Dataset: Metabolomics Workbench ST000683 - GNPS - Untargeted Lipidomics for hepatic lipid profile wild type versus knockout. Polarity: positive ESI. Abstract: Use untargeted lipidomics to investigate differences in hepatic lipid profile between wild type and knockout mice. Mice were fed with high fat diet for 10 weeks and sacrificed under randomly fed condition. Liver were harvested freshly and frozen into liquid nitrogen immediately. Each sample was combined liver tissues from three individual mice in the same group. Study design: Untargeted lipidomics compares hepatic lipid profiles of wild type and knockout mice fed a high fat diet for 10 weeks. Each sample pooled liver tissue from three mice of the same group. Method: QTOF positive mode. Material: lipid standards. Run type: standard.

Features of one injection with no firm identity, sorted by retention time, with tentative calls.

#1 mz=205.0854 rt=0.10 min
65.041 <3> / 84.997 <2> / 118.063 <3> / 118.087 <3> / 121.029 <7> / 144.079 <2> / 146.059 <6> / 149.023 <100> = C8H5O3+ (C4H8 lost) / 163.968 <3> / 170.088 <6> / 188.070 <11> / 188.135 <3>
Annotation: Ion formula probably C12H13O3+. The call may need more than this one scan. Confidence 0.71.
Possible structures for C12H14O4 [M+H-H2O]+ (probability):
  Monobutyl phthalate, CCCCOC(=O)c1ccccc1C(=O)O: 0.36
  other: 0.64

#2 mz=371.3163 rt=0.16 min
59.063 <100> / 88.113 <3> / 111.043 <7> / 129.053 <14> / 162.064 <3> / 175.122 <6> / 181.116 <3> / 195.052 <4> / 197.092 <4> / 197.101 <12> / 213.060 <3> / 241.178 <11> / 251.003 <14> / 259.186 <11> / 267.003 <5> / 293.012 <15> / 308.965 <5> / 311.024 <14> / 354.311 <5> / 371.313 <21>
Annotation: Ion formula probably C22H43O4+. The call may need more than this one scan.

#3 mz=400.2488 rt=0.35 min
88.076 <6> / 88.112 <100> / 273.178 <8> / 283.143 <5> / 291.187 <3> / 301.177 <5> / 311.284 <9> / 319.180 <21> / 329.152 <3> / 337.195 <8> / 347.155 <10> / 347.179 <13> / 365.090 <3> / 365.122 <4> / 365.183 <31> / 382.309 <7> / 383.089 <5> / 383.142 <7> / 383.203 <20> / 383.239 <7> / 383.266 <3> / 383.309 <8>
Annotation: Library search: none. Formula: undetermined. By mass alone: 88.112 C5H14N+, 88.076 C4H10NO+.

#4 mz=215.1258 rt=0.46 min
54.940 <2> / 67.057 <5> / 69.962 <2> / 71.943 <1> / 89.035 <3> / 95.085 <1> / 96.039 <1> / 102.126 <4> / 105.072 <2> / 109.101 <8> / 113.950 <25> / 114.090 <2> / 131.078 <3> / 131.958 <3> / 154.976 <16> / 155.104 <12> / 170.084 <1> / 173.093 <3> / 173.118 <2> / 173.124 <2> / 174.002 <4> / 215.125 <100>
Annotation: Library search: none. Formula: undetermined. Mass differences fit C2H4O2 to 155.104. By mass alone: 109.101 C8H13+.

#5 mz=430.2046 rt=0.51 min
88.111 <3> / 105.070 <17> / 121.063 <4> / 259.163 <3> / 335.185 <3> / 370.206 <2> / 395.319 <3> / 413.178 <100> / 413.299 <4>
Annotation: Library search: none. Formula: undetermined. Mass differences fit NH3 to 413.178. By mass alone: 105.070 C8H9+.

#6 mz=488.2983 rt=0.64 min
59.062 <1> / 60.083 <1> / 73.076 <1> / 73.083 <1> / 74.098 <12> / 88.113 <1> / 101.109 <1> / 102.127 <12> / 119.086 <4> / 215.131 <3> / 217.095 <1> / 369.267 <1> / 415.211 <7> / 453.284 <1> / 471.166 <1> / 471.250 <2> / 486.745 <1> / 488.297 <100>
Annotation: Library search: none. Formula: undetermined. By mass alone: 119.086 C9H11+, 102.127 C6H16N+, 88.113 C5H14N+.

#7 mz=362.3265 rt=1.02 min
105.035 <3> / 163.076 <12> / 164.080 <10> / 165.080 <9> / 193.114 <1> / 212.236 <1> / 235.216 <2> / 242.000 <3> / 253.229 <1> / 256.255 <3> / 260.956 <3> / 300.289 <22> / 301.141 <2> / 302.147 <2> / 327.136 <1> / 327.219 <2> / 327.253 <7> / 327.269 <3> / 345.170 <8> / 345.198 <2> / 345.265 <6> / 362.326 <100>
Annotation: Ion formula probably C20H44NO4+.

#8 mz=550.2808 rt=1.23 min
119.047 <5> / 119.086 <30> = C9H11+ / 265.107 <10> = C14H17O5+ / 399.180 <12> = C23H27O6+ / 413.145 <2> / 445.196 <2> / 488.122 <2> / 490.218 <3> / 533.250 <100> = C32H37O7+ (NH3 lost) / 533.324 <4> / 550.281 <58> = precursor
Annotation: Ion formula probably C32H40NO7+. Confidence 0.58.
